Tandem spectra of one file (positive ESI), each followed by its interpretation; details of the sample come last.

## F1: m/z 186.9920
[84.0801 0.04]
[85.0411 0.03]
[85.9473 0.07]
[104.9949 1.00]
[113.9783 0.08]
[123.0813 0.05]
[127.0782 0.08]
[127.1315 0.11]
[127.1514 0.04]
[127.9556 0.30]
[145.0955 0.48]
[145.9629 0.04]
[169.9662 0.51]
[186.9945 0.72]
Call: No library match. Formula: undetermined. Losses from the precursor: NH3 to 169.9662. Retention time: 681 s.

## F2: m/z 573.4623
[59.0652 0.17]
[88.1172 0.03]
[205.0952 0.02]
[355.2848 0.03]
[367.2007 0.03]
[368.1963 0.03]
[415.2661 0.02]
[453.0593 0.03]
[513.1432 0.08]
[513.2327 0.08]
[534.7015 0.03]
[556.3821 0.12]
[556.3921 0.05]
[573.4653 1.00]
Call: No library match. Formula: undetermined. Retention time: 676 s.

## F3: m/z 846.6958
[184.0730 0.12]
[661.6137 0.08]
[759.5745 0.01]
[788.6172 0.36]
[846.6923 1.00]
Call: A weak lead: PC 40:0, C48H96NO8P, [M+H]+. Estimated probability 0.68. Retention time: 559 s.
Peaks:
184.0730 C5H15NO4P+
661.6137 C43H81O4+ (loss of C5H16NO4P)
788.6172 C44H87NO8P+ (loss of C4H10)
846.6923 C48H97NO8P+ (precursor)

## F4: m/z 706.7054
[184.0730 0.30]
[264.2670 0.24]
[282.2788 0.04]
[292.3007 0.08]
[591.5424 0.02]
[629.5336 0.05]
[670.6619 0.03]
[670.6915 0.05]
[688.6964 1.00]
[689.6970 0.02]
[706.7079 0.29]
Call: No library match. Candidate ion formulas, none certain: C46H92NO3+ 0.95. The first would be C46H91NO3 as [M+H]+. Under C46H92NO3+: peaks explained: 688.6964 C46H90NO2+, 670.6915 C46H88NO+, 292.3007 C20H38N+, 282.2788 C18H36NO+. Losses from the precursor: H2O to 688.6964. Retention time: 578 s.

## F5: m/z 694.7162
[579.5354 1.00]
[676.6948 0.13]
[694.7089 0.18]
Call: Reads as inorganic or metal-containing ion. Estimated probability 0.80. Retention time: 574 s.

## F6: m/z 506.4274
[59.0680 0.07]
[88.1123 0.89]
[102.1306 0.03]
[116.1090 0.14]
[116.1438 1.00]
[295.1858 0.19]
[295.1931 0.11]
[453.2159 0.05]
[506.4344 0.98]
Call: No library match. Formula: undetermined. Low-mass fragments fit 116.1438 C7H18N+, 88.1123 C5H14N+. Retention time: 563 s.

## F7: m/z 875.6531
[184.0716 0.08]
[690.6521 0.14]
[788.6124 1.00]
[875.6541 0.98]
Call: Ion formula probably C50H93NaO8P+. Another ion of the same compound would help confirm this. Retention time: 538 s.

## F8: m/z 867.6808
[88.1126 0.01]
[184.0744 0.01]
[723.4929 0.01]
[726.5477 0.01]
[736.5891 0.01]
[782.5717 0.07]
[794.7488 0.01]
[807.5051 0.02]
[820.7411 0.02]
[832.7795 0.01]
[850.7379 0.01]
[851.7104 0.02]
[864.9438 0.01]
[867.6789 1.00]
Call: The ion is C53H96KO6+. Another ion of the same compound would help confirm this. Retention time: 612 s.

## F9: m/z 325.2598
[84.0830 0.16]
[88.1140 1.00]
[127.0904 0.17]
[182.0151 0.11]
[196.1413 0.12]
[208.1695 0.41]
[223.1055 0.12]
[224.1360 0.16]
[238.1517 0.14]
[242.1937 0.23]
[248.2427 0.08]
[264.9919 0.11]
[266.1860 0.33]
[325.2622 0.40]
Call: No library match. Formula: undetermined. Losses from the precursor: C3H9N to 266.1860. Retention time: 516 s.

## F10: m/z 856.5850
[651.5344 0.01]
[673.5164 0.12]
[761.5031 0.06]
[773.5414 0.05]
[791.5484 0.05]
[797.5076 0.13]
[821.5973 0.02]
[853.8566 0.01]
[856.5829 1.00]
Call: Likely formula C48H84NO8P ([M+Na]+, ion C48H84NNaO8P+). Estimated probability 0.73. Retention time: 542 s.
Peaks:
773.5414 C45H76NO7P+•
797.5076 C45H75NaO8P+ (loss of C3H9N)
856.5829 C48H84NNaO8P+ (precursor)

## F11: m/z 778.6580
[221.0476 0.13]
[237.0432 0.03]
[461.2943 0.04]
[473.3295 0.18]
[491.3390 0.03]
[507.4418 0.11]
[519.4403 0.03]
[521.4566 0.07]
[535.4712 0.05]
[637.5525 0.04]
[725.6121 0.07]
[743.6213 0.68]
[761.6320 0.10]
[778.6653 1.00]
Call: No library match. Formula: undetermined. Losses from the precursor: NH3 to 761.6320, H2O + NH3 to 743.6213. Retention time: 577 s.

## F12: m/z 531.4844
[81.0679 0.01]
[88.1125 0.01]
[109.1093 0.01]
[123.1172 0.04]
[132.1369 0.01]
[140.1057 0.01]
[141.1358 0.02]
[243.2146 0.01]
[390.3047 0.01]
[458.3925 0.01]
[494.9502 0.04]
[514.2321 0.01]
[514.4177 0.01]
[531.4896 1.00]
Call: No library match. Formula: undetermined. Low-mass fragments fit 123.1172 C9H15+, 88.1125 C5H14N+. Retention time: 596 s.

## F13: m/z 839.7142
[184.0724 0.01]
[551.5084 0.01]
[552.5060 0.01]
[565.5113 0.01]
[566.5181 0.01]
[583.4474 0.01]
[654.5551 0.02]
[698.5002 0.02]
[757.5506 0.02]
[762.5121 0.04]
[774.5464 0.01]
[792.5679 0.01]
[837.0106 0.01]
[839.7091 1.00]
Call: Ion formula probably C52H96NaO6+. Another ion of the same compound would help confirm this. Retention time: 619 s.

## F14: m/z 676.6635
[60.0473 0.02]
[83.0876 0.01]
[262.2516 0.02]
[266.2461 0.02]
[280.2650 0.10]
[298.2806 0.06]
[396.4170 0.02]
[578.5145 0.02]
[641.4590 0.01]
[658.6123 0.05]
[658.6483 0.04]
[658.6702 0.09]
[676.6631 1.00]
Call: A weak lead: Cer 44:2;O2, C44H85NO3, [M+H]+. Retention time: 520 s.

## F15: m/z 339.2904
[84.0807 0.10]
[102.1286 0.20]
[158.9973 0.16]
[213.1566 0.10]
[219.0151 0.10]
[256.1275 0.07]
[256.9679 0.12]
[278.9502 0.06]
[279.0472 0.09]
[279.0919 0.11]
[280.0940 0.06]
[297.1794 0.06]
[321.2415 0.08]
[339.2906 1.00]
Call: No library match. Formula: undetermined. Low-mass fragments fit 102.1286 C6H16N+, 84.0807 C5H10N+. Often a marker: 84.0807 (lysine or pipecolate immonium); isomers are possible. Retention time: 506 s.

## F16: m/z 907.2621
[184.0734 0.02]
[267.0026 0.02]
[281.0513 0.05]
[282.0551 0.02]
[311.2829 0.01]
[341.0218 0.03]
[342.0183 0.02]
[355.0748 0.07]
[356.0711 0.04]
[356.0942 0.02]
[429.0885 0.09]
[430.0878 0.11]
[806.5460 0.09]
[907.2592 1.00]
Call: Reads as siloxane background ion. Estimated probability 0.95. Retention time: 565 s.

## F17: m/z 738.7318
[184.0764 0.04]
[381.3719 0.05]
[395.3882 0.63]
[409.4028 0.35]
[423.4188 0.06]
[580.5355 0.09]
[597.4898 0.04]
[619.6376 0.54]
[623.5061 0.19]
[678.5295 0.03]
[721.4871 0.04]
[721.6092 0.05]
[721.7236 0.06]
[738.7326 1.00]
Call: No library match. Candidate ion formulas, none certain: C47H96NO4+ 0.72. Under C47H96NO4+: fragments: 619.6376 C42H83O2+, 423.4188 C28H55O2+, 409.4028 C27H53O2+, 395.3882 C26H51O2+, 381.3719 C25H49O2+. Retention time: 644 s.

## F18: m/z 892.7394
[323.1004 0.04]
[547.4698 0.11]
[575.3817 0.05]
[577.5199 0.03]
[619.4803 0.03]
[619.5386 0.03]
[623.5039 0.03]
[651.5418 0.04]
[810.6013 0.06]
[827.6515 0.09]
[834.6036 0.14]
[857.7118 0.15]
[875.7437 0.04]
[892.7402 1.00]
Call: The ion is C57H98NO6+. Retention time: 593 s.

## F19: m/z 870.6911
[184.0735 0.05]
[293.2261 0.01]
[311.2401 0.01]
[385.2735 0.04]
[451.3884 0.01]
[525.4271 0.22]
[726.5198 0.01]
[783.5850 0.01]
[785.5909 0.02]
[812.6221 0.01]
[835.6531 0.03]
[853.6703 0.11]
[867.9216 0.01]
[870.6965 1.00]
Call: A weak lead: PC 42:2, C50H96NO8P, [M+H]+. This scan alone may not settle the call. Estimated probability 0.68. Retention time: 534 s.
Peaks:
184.0735 C5H15NO4P+
525.4271 C28H62O6P+
853.6703 C50H94O8P+ (loss of NH3)
870.6965 C50H97NO8P+ (precursor)

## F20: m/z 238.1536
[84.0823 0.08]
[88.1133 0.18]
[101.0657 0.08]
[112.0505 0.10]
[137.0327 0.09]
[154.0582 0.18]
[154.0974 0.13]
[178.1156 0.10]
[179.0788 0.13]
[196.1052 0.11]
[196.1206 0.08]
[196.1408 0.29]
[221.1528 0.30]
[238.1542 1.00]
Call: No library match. Formula: undetermined. Low-mass fragments fit 154.0974 C7H12N3O+, 88.1133 C5H14N+. Retention time: 499 s.

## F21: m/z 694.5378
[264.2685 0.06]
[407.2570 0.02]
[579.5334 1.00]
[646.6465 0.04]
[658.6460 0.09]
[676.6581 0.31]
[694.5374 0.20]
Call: The ion is C37H77NO8P+. Retention time: 542 s.

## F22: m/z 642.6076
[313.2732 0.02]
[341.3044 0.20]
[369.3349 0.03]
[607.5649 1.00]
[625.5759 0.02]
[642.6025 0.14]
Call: Ion formula probably C39H80NO5+. Retention time: 531 s.
Peaks:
341.3044 C21H41O3+
607.5649 C39H75O4+ (loss of H2O + NH3)
642.6025 C39H80NO5+ (precursor)

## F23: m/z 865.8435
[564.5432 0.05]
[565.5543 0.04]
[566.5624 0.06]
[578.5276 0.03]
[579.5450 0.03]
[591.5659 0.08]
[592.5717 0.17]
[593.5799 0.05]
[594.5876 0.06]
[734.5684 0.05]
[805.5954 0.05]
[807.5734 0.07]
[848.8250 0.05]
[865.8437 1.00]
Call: Ion formula probably C55H110NO5+. The selected precursor is its M+1 isotope peak. Retention time: 672 s.

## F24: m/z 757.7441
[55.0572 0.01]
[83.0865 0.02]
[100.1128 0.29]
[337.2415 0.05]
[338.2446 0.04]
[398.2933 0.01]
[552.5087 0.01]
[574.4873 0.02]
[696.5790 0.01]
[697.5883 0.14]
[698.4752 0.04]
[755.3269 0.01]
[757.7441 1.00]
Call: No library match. Formula: undetermined. Low-mass fragments fit 100.1128 C6H14N+, 83.0865 C6H11+. Retention time: 553 s.

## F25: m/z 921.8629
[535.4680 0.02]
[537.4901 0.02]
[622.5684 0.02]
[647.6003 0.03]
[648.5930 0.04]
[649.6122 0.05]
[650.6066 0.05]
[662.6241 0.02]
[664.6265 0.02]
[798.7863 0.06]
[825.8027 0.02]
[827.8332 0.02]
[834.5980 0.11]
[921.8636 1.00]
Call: Ion formula probably C57H113N2O6+. Another ion of the same compound would help confirm this. Estimated probability 0.81. Retention time: 662 s.
Peaks:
535.4680 C29H63N2O6+
537.4901 C34H65O4+
647.6003 C42H79O4+
648.5930 C41H78NO4+
649.6122 C42H81O4+
650.6066 C41H80NO4+
664.6265 C42H82NO4+
798.7863 C54H102O3+•
827.8332 C55H107N2O2+ (loss of C2H6O4)
921.8636 C57H113N2O6+ (precursor)

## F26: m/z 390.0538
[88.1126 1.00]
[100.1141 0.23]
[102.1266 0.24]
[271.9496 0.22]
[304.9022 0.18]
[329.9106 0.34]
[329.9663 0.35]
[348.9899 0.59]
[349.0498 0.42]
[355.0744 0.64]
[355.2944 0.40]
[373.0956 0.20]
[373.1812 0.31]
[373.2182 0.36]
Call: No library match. Formula: undetermined. Low-mass fragments fit 88.1126 C5H14N+. Retention time: 573 s.

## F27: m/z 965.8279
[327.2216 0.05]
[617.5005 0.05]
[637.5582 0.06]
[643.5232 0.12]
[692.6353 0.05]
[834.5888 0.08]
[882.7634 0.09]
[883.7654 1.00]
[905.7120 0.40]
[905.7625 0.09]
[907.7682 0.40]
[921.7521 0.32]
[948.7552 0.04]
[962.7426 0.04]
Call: Ion formula probably C61H109N2O6+. Another ion of the same compound would help confirm this. Estimated probability 0.69. Retention time: 633 s.
Peaks:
637.5582 C43H73O3+
692.6353 C47H82NO2+
883.7654 C59H99N2O3+ (loss of C2H10O3)
905.7625 C59H101O6+ (loss of C2H8N2)
907.7682 C58H101NO6+•

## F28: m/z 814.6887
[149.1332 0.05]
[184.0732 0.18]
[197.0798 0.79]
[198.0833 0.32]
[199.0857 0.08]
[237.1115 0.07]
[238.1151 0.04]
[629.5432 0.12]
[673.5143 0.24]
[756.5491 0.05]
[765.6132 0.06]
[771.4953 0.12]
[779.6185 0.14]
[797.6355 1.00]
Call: The ion is C51H92NO6+. This scan alone may not settle the call. Retention time: 571 s.

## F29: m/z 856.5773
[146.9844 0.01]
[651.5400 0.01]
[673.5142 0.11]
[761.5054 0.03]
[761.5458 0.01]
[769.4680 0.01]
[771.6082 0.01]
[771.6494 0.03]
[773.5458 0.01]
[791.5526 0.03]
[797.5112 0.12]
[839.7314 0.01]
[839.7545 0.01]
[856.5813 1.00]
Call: Likely formula C48H84NO8P ([M+Na]+, ion C48H84NNaO8P+). Estimated probability 0.84. Retention time: 589 s.
Peaks:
146.9844 C4H4O4P+
761.5054 C42H75NaO8P+ (loss of C6H9N)
791.5526 C44H81NaO8P+ (loss of C4H3N)
797.5112 C45H75NaO8P+ (loss of C3H9N)
856.5813 C48H84NNaO8P+ (precursor)

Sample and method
Organism or sample type: Mus musculus
Health: diabetic
Material: retina
Genotype: db/db
Enos background: +/+
Title: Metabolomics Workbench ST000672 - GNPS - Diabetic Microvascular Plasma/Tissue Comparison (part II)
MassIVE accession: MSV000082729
